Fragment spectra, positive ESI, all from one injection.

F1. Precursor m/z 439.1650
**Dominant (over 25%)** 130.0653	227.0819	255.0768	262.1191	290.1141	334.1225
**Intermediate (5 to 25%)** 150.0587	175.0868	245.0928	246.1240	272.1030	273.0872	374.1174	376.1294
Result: C19H27N4O6S+; most likely C19H26N4O6S as [M+H]+. No structure assigned. Class: Carboxylic acids and derivatives. Eluted at 139 s.
Peak assignments: m/z 374.1174 C18H20N3O4S+; m/z 334.1225 C16H20N3O3S+; m/z 290.1141 C14H16N3O4+; m/z 272.1030 C14H14N3O3+; m/z 262.1191 C13H16N3O3+; m/z 246.1240 C13H16N3O2+; m/z 245.0928 C13H13N2O3+; m/z 175.0868 C10H11N2O+; m/z 150.0587 C5H12NO2S+; m/z 130.0653 C9H8N+
Candidates for C19H26N4O6S [M+H]+, with the chance of each: CSCCC(NC(=O)C(CC1(O)C=Nc2ccccc21)NC(=O)C(N)CO)C(=O)O (in silico), p=0.12; other, p=0.88

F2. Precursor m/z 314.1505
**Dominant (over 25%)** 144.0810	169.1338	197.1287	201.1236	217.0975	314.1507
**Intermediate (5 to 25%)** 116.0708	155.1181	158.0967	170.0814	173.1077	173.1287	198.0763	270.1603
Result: Losses from the precursor: CO2 to 270.1603. Small ions: 173.1287 C8H17N2O2+, 173.1077 C11H13N2+, 170.0814 C8H12NO3+, 158.0967 C11H12N+, 155.1181 C8H15N2O+, 144.0810 C10H10N+, 116.0708 C5H10NO2+. Formula candidates: C17H20N3O3+ (score 0.45, explains 86%). Eluted at 140 s.

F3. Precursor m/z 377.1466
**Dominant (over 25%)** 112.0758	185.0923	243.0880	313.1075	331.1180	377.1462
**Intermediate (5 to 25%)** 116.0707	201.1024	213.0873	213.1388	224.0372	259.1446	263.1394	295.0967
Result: Ion formula C17H21N4O6+; adduct and structure open. Class: Pteridines and derivatives. Eluted at 138 s.
Peak assignments: m/z 377.1462 C17H21N4O6+ (precursor); m/z 263.1394 C14H19N2O3+; m/z 259.1446 C15H19N2O2+; m/z 243.0880 C12H11N4O2+; m/z 213.1388 C14H17N2+; m/z 213.0873 C9H13N2O4+; m/z 201.1024 C12H13N2O+; m/z 185.0923 C8H13N2O3+; m/z 116.0707 C5H10NO2+; m/z 112.0758 C6H10NO+

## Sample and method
Organism: Chitinophaga sp. OK723
Acquired on: Q Exactive
Preparation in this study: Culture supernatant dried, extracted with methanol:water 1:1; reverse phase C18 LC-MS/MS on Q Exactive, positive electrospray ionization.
Medium: R2A
Method: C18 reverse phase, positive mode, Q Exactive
Extract: methanol-water (1:1)
Material: culture supernatant
Strain: Chitinophaga sp. OK723
Study: Populus trees 153 microbial isolates
Tags: Populus tree, Plant-microbiome
